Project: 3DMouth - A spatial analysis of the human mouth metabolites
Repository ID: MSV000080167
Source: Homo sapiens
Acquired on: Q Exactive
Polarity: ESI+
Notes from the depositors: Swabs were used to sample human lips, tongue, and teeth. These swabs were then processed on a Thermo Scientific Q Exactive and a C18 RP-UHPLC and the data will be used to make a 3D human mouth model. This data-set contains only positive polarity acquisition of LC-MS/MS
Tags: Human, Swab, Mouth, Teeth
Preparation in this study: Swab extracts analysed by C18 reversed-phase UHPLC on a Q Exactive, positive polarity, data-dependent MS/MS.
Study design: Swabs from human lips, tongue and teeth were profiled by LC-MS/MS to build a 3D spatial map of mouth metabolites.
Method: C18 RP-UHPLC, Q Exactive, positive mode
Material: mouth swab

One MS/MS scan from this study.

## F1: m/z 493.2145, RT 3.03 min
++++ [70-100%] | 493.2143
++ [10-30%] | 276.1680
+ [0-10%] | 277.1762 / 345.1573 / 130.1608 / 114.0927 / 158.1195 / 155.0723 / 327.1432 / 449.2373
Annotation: C22H34N2NaO9+; most likely C22H34N2O9 as [M+Na]+. No structure assigned. This ion alone may not settle the call.
Fragment ions: 114.0927 C6H12NO+ | 130.1608 C8H20N+ | 158.1195 C8H16NO2+ | 493.2143 precursor
